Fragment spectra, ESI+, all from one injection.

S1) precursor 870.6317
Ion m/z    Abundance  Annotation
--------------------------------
184.0743   2
685.6088   100        C45H81O4+
812.6171   20
870.6204   97
-> Ion formula probably C47H94KNO8P+. This ion alone may not settle the call. (p = 0.79). Observed at 433 s.

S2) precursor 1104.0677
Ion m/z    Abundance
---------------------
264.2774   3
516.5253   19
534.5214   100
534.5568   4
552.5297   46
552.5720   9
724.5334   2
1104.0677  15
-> Ion formula probably C70H139N2O6+. A better scan would help confirm this. Some main peaks are unassigned, so the spectrum may be mixed. Observed at 433 s.

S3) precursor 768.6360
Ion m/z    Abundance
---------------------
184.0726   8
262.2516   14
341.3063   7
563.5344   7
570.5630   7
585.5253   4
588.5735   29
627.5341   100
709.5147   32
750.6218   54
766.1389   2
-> The ion is C45H86NO8+. Observed at 438 s.

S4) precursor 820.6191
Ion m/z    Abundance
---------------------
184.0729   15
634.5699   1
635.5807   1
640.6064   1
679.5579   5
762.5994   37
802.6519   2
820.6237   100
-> Ion formula probably C48H87NO7P+. Observed at 441 s.

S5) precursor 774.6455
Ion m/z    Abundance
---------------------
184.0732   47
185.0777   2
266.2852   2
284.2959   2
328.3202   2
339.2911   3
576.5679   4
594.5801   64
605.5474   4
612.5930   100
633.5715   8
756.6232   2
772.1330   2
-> Mass differences fit C6H10O5 to 612.5930, C6H12O6 to 594.5801. No formula scored well. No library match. Observed at 447 s.

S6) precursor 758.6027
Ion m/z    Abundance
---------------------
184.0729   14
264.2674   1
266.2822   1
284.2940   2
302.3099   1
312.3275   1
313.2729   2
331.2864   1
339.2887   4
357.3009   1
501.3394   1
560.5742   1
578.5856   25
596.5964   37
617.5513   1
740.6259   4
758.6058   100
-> Ranked ion formulas (unconfirmed): C43H85NO7P+, score 0.74. The first would be C43H84NO7P as [M+H]+. If C43H85NO7P+: fragments: 596.5964 C38H78NO3+, 578.5856 C38H76NO2+, 339.2887 C21H39O3+, 313.2729 C19H37O3+, 284.2940 C18H38NO+, 184.0729 C5H15NO4P+. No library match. Observed at 449 s.

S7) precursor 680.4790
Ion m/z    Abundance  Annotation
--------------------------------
383.1403   2
439.2035   6          C26H32O4P+
495.2668   19         C30H40O4P+
551.3293   25         C34H48O4P+
607.3908   40         C38H56O4P+ loss of C4H11N
663.4534   100        C42H64O4P+ loss of NH3
680.4812   15         precursor
-> Tentatively Tris(2,4-di-tert-butylphenyl)phosphate, CC(C)(C)c1ccc(OP(=O)(Oc2ccc(C(C)(C)C)cc2C(C)(C)C)Oc2ccc(C(C)(C)C)cc2C(C)(C)C)c(C(C)(C)C)c1 (C42H63O4P, [M+NH4]+). (p = 0.61). Observed at 457 s.
Possible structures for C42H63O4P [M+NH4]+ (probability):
  Tris(2,4-di-tert-butylphenyl)phosphate, CC(C)(C)c1ccc(OP(=O)(Oc2ccc(C(C)(C)C)cc2C(C)(C)C)Oc2ccc(C(C)(C)C)cc2C(C)(C)C)c(C(C)(C)C)c1: 0.61
  tris(3,5-ditert-butylphenyl) phosphate, CC(C)(C)c1cc(OP(=O)(Oc2cc(C(C)(C)C)cc(C(C)(C)C)c2)Oc2cc(C(C)(C)C)cc(C(C)(C)C)c2)cc(C(C)(C)C)c1: 0.04
  other: 0.35

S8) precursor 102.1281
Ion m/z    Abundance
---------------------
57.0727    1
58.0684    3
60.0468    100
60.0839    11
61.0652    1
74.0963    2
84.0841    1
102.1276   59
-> Ion formula probably C6H16N+. Observed at 461 s.

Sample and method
Species: Mus musculus
Treatment: high-fat diet plus streptozotocin
Time: 24 weeks of age
Strain: C57BL/6
Material: sciatic nerve
Study: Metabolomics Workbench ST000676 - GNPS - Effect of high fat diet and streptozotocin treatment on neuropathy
Tags: Metabolomics Workbench, ST000676, MS analysis
